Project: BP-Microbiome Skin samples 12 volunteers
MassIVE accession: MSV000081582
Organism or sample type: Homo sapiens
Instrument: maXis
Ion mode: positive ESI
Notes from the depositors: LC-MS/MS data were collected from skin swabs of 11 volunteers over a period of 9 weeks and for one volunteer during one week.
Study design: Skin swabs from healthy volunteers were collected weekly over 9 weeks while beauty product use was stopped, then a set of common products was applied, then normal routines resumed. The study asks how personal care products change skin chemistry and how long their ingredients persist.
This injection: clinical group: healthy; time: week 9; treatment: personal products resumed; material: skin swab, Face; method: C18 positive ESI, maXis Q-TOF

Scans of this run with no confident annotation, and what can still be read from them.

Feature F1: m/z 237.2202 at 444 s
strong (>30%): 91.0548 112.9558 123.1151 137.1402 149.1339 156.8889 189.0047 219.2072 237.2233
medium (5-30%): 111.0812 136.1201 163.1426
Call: The ion is C16H29O+. A better scan would help confirm this.

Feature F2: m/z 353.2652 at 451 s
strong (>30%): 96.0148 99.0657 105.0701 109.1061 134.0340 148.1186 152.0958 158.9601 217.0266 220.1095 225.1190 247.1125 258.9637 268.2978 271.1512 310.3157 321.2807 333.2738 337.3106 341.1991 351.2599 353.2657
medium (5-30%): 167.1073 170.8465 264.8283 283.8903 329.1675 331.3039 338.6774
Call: Ion formula probably C19H38NaO4+. This ion alone may not settle the call. Some main peaks are unassigned, so the spectrum may be mixed.

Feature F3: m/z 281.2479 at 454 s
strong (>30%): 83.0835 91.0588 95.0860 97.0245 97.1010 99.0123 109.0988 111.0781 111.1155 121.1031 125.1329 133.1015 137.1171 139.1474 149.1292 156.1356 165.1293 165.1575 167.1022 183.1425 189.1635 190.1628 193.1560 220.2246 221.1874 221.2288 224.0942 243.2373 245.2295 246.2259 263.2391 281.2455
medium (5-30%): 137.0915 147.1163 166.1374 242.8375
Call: The ion is C18H33O2+. Some main peaks are unassigned, so the spectrum may be mixed.

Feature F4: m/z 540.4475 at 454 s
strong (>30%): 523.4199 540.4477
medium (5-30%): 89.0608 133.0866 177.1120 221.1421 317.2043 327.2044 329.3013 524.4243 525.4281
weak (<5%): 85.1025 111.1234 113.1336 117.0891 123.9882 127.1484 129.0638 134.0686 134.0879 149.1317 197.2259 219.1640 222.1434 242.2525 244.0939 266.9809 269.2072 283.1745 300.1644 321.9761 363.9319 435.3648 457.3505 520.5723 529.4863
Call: Likely formula C28H58O8 ([M+NH4]+, ion C28H62NO8+). Likely class: Organooxygen compounds. Estimated probability 0.88.
Candidates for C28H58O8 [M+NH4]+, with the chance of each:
CCCCCCCCCCCCCCOCCOCCOCCOCCOCCOCCOCCO (46%)
other (54%)
Assigned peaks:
85.1025 = C6H13+
113.1336 = C8H17+
127.1484 = C9H19+
149.1317 = C11H17+
197.2259 = C14H29+
283.1745 = C12H27O7+
300.1644 = C11H26NO8+
435.3648 = C24H51O6+
523.4199 = C28H59O8+ (loss of NH3)
540.4477 = C28H62NO8+ (precursor)

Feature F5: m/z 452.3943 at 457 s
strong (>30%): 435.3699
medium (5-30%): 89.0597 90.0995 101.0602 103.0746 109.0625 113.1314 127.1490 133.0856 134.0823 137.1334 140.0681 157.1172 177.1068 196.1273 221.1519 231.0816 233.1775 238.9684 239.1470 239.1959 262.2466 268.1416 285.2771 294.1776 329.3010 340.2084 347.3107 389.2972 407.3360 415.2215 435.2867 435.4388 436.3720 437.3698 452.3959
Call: Likely formula C24H50O6 ([M+NH4]+, ion C24H54NO6+). Likely class: Organooxygen compounds. A better scan would help confirm this. Estimated probability 0.93.
Candidates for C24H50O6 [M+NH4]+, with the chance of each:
CCCCCCCCCCCCCCOCCOCCOCCOCCOCCO (47%)
other (53%)
Assigned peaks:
101.0602 = C5H9O2+
103.0746 = C5H11O2+
113.1314 = C8H17+
127.1490 = C9H19+
137.1334 = C10H17+
221.1519 = C14H21O2+
239.1470 = C10H23O6+
407.3360 = C22H47O6+ (loss of C2H7N)
435.3699 = C24H51O6+ (loss of NH3)
452.3959 = C24H54NO6+ (precursor)

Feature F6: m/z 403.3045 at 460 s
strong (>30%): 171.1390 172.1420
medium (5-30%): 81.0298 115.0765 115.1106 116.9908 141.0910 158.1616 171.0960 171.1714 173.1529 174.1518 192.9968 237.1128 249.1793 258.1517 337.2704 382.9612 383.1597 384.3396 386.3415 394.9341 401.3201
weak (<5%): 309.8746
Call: Ion formula probably C22H43O6+. A better scan would help confirm this. Some main peaks are unassigned, so the spectrum may be mixed.

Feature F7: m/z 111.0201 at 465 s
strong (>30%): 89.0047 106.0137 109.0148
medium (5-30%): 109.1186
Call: Ion formula probably C2H8O3P+. A better scan would help confirm this. Some main peaks are unassigned, so the spectrum may be mixed.

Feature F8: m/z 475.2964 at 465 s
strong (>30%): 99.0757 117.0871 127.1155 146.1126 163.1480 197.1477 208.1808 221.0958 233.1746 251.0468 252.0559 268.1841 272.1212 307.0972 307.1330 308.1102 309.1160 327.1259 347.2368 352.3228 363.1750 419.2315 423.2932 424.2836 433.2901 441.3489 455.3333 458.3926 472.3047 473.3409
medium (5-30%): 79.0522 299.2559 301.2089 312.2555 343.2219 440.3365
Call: Losses from the precursor: C4H8 to 419.2315. Fragments with one fitting formula: 163.1480 C12H19+.

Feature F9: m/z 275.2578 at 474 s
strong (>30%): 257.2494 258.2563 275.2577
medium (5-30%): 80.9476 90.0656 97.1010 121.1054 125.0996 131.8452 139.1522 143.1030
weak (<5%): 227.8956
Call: Ion formula probably C16H35O3+. A better scan would help confirm this. Estimated probability 0.73.
Assigned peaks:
97.1010 = C7H13+
257.2494 = C16H33O2+ (loss of H2O)
275.2577 = C16H35O3+ (precursor)

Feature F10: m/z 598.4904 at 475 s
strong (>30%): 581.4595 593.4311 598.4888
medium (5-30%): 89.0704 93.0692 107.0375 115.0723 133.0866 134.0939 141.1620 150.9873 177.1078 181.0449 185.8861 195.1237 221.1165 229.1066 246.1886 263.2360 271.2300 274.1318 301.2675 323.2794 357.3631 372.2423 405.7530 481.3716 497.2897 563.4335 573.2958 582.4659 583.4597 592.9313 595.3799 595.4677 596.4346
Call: Ion formula probably C31H68NO9+. A better scan would help confirm this.

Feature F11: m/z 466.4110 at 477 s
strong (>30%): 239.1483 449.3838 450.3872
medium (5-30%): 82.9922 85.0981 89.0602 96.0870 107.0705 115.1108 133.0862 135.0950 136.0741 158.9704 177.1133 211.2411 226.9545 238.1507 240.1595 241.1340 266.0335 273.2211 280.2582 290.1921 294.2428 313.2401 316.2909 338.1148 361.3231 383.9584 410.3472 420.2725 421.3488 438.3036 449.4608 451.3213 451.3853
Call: Ion formula probably C25H56NO6+. A better scan would help confirm this.

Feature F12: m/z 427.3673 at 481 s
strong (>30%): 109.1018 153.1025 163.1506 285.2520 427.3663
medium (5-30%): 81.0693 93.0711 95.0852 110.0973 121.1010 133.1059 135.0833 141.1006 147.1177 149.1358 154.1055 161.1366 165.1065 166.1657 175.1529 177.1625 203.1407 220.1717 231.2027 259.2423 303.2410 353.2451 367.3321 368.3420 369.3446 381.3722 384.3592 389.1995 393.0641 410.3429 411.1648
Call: Losses from the precursor: NH3 to 410.3429, HNCO to 384.3592. Fragments with one fitting formula: 147.1177 C11H15+, 121.1010 C9H13+, 110.0973 C7H12N+, 109.1018 C8H13+, 93.0711 C7H9+.

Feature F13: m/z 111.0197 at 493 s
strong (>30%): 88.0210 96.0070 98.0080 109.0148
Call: Ion formula probably C2H8O3P+. A better scan would help confirm this. Some main peaks are unassigned, so the spectrum may be mixed.

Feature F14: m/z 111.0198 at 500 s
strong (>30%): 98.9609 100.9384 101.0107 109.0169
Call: Ion formula probably C2H8O3P+. A better scan would help confirm this. Some main peaks are unassigned, so the spectrum may be mixed.

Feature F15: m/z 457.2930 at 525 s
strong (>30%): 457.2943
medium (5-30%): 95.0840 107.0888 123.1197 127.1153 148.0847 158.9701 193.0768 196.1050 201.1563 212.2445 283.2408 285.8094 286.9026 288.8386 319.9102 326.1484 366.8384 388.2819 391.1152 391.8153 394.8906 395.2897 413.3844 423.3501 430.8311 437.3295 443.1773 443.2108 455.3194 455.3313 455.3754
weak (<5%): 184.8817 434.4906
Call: Ion formula probably C26H42NaO5+. This ion alone may not settle the call. Some main peaks are unassigned, so the spectrum may be mixed.
